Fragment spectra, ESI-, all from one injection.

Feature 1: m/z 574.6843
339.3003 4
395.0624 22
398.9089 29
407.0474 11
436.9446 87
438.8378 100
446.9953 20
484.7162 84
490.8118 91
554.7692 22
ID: Likely inorganic or metal-containing ion. Estimated probability 0.65. Retention 10.9 min. Energy setting: 35.

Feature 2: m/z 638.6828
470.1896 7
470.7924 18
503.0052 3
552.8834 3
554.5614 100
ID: Likely inorganic or metal-containing ion. Estimated probability 0.65. Retention 10.9 min. Energy setting: 35.

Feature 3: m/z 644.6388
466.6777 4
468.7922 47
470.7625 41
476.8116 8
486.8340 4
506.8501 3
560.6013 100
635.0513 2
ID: Likely inorganic or metal-containing ion. Estimated probability 0.65. Retention 10.9 min. Energy setting: 35.

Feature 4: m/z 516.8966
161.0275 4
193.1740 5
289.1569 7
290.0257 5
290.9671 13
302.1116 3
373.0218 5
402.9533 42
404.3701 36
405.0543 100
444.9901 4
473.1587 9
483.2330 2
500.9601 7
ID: Likely inorganic or metal-containing ion. A better scan would help confirm this. Estimated probability 0.78. Retention 10.4 min. Energy setting: 35.

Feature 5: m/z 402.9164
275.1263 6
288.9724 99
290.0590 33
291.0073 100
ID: Likely inorganic or metal-containing ion. A better scan would help confirm this. Estimated probability 0.78. Retention 10.1 min. Energy setting: 35.

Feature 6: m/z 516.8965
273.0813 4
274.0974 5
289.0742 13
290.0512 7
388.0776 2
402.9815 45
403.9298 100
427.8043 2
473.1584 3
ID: Likely inorganic or metal-containing ion. A better scan would help confirm this. Estimated probability 0.78. Retention 10.3 min. Energy setting: 35.

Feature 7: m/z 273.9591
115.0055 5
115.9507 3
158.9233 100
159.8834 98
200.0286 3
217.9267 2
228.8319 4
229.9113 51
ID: Likely inorganic or metal-containing ion. Estimated probability 0.65. Retention 10.3 min. Energy setting: 35.

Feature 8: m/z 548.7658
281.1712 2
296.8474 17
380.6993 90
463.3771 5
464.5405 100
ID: Likely inorganic or metal-containing ion. Estimated probability 0.65. Retention 10.7 min. Energy setting: 35.

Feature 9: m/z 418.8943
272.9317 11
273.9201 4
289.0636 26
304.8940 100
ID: Likely inorganic or metal-containing ion. Estimated probability 0.65. Retention 10.1 min. Energy setting: 35.

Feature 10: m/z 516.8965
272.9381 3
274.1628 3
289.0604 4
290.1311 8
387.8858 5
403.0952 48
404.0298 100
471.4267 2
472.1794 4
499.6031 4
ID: Likely inorganic or metal-containing ion. A better scan would help confirm this. Estimated probability 0.78. Retention 10.3 min. Energy setting: 35.

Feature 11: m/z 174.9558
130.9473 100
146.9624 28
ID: Likely inorganic or metal-containing ion. A better scan would help confirm this. Estimated probability 0.78. Retention 10.5 min. Energy setting: 35.

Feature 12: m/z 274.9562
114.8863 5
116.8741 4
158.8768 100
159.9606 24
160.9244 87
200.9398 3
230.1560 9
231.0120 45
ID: Likely inorganic or metal-containing ion. Estimated probability 0.65. Retention 10.3 min. Energy setting: 35.

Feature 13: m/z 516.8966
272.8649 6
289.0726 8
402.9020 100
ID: Likely inorganic or metal-containing ion. A better scan would help confirm this. Estimated probability 0.78. Retention 10.2 min. Energy setting: 35.

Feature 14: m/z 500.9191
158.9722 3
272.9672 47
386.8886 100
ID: Likely inorganic or metal-containing ion. Estimated probability 0.80. Retention 10.2 min. Energy setting: 35.

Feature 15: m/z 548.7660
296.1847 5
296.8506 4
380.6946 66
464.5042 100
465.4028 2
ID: Likely inorganic or metal-containing ion. Estimated probability 0.65. Retention 10.7 min. Energy setting: 35.

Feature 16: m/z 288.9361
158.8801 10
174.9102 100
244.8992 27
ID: Likely inorganic or metal-containing ion. Estimated probability 0.65. Retention 10.3 min. Energy setting: 35.

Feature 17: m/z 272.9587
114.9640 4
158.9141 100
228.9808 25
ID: Likely inorganic or metal-containing ion. A better scan would help confirm this. Estimated probability 0.78. Retention 10.1 min. Energy setting: 35.

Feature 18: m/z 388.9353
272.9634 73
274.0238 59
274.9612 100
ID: Likely inorganic or metal-containing ion. Estimated probability 0.65. Retention 10.3 min. Energy setting: 35.

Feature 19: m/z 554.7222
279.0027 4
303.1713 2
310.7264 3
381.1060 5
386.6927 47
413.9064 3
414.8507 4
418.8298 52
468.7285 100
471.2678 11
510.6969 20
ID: Likely inorganic or metal-containing ion. Estimated probability 0.65. Retention 10.8 min. Energy setting: 35.

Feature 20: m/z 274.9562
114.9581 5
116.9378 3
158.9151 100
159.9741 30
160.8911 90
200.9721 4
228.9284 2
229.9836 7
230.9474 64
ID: Likely inorganic or metal-containing ion. Estimated probability 0.65. Retention 10.2 min. Energy setting: 35.

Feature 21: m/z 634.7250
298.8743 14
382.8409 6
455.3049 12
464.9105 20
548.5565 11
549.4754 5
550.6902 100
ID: Likely inorganic or metal-containing ion. Estimated probability 0.65. Retention 10.8 min. Energy setting: 35.

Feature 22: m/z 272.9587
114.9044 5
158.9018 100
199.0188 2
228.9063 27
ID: Likely inorganic or metal-containing ion. Estimated probability 0.65. Retention 10.1 min. Energy setting: 35.

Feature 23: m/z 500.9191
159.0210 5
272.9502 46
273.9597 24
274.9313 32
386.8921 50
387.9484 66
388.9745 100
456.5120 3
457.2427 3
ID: Likely inorganic or metal-containing ion. Estimated probability 0.65. Retention 10.3 min. Energy setting: 35.

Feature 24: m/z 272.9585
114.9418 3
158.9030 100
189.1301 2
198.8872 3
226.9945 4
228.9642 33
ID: Likely inorganic or metal-containing ion. Estimated probability 0.65. Retention 10.5 min. Energy setting: 35.

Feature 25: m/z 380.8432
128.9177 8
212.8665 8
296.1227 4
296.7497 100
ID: Likely inorganic or metal-containing ion. Estimated probability 0.65. Retention 10.6 min. Energy setting: 35.

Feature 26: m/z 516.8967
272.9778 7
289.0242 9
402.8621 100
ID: Likely inorganic or metal-containing ion. A better scan would help confirm this. Estimated probability 0.78. Retention 10.2 min. Energy setting: 35.

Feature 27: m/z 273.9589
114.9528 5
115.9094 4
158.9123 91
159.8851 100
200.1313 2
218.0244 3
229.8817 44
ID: Likely inorganic or metal-containing ion. Estimated probability 0.80. Retention 10.3 min. Energy setting: 35.

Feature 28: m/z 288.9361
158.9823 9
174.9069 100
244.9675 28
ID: Likely inorganic or metal-containing ion. Estimated probability 0.65. Retention 10.3 min. Energy setting: 35.

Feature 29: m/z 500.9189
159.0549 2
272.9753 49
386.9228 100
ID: Likely inorganic or metal-containing ion. A better scan would help confirm this. Estimated probability 0.78. Retention 10.2 min. Energy setting: 35.

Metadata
Listed for the study as a whole: Petroselinum crispum, blank sample
MS platform: LTQ-FT (Thermo Fisher Scientific)
Run details: treatment: cultivation shelf grown, 15N labeled; organism: Petroselinum crispum; tissue: shoot; cultivar: Paramount
Title: LC-MS analysis of parsley
